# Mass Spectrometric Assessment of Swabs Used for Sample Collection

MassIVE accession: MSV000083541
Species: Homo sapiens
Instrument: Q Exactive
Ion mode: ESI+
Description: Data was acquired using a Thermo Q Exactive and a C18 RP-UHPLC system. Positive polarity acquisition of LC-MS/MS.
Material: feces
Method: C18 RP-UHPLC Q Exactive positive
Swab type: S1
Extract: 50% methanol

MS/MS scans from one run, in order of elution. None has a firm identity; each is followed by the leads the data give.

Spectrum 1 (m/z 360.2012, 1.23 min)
102.0913 100 C5H12NO+
86.0967 35 C5H12N+
360.2027 31 C17H30NO7+ precursor
123.1170 26 C9H15+
84.0811 8 C5H10N+
119.0602 7
245.8848 6
297.2310 6
Interpretation: Likely formula C17H29NO7 ([M+H]+, ion C17H30NO7+). (p = 0.87).
Chance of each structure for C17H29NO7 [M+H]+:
- CC1(C)CC(OC(=O)CC(CC(=O)O)C(=O)O)CC(C)(C)N1CCO (in silico), p=0.13
- not listed, p=0.87

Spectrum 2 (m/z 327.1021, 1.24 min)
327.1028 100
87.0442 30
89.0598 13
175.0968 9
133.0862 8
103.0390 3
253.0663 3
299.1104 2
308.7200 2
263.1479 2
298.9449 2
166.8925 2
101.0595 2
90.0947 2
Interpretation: Formula candidates: C19H16FO4+, score 0.85. The first would be C19H15FO4 as [M+H]+. Assuming C19H16FO4+: assigned ions: 253.0663 C16H10FO2+, 103.0390 C4H7O3+, 101.0595 C5H9O2+, 87.0442 C4H7O2+. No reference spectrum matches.

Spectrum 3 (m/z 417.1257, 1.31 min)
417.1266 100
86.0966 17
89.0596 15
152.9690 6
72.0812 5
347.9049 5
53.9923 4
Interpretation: Low-mass fragments fit 89.0596 C4H9O2+, 86.0966 C5H12N+, 72.0812 C4H10N+. Formula: undetermined. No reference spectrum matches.

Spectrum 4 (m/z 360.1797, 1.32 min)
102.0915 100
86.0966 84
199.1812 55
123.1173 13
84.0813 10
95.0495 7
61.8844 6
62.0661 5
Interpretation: Low-mass fragments fit 123.1173 C9H15+, 102.0915 C5H12NO+, 95.0495 C6H7O+, 86.0966 C5H12N+, 84.0813 C5H10N+. Formula: undetermined. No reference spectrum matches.

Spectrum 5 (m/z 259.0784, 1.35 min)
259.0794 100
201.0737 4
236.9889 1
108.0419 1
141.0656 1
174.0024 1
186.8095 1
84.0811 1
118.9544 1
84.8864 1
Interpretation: Low-mass fragments fit 141.0656 C6H9N2O2+. Formula: undetermined. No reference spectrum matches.

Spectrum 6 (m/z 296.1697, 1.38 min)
102.0551 100 C4H8NO2+
103.0391 60 C4H7O3+
89.0598 50 C4H9O2+
87.0441 35 C4H7O2+
133.0861 20
86.0966 19 C5H12N+
136.0755 19 C8H10NO+
163.0967 11 C7H15O4+
103.0755 10 C5H11O2+
59.0496 9 C3H7O+
191.0917 9 C8H15O5+
101.0597 5 C5H9O2+
73.0286 4 C3H5O2+
296.1717 4 C12H26NO7+ precursor
250.0543 3
77.0599 3
182.0815 3
131.0705 3
137.0794 2
Interpretation: Likely formula C12H25NO7 ([M+H]+, ion C12H26NO7+). (p = 0.90).
Chance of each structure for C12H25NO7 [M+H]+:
- NCC(=O)OCCOCCOCCOCCOCCO (in silico), p=0.07
- NC(=O)COCCOCCOCCOCCOCCO, p=0.04
- not listed, p=0.89

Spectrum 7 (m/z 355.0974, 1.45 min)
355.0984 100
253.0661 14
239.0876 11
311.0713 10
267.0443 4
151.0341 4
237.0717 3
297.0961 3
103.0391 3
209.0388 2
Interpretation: Low-mass fragments fit 103.0391 C4H7O3+. Formula candidates: C20H16FO5+, score 0.42. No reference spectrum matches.

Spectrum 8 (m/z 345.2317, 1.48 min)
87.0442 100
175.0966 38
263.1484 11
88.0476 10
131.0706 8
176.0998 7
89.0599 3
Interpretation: Low-mass fragments fit 131.0706 C6H11O3+, 87.0442 C4H7O2+. Formula: undetermined. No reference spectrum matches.
